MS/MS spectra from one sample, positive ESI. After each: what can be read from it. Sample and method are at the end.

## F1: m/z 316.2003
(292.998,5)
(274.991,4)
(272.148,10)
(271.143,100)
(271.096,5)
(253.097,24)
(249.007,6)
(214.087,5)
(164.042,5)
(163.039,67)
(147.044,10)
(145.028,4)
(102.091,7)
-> Losses from the precursor: C2H7N to 271.143. Small ions: 102.091 C5H12NO+. No confident formula. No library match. Eluted at 3.7 min.

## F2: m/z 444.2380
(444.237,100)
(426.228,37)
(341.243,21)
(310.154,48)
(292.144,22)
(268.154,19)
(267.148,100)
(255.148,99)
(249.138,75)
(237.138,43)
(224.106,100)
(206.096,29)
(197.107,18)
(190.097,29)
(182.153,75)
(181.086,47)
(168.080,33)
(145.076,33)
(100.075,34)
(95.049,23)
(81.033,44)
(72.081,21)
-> Best ion formula, uncertain: C25H34NO6+. A better scan would help confirm this. Eluted at 3.8 min.

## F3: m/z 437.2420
(437.242,100) precursor
(419.231,3) C26H31N2O3+ (loss of H2O)
(406.219,3)
(405.216,19) C25H29N2O3+ (loss of CH4O)
(387.206,6) C25H27N2O2+ (loss of CH6O2)
(363.169,3) C22H23N2O3+ (loss of C4H10O)
(362.169,3)
(335.176,2)
(334.142,2)
(309.195,7) C20H25N2O+
(308.187,4) C20H24N2O+•
(307.180,3) C20H23N2O+
(291.184,4) C20H23N2+
(239.153,3) C16H19N2+
(238.123,3) C16H16NO+
(222.127,4) C16H16N+
(210.128,3) C15H16N+
(208.112,5) C15H14N+
(100.075,4) C5H10NO+
(88.075,7) C4H10NO+
(72.081,4) C4H10N+
(70.065,2) C4H8N+
-> Best ion formula, uncertain: C26H33N2O4+. Eluted at 3.6 min.

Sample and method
Species named by the depositors: Alternaria
Instrument: Q Exactive
Preparation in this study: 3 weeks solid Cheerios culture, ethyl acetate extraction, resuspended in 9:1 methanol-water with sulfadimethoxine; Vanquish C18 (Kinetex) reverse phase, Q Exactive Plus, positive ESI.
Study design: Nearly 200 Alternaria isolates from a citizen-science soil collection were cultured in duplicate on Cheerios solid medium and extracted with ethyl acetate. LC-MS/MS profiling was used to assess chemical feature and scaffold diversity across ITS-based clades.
Material: fungal culture extract
Extract: ethyl acetate
Time: 3 weeks
Method: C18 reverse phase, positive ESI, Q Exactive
Title: Chemical and Genetic Fungal Diversity
MassIVE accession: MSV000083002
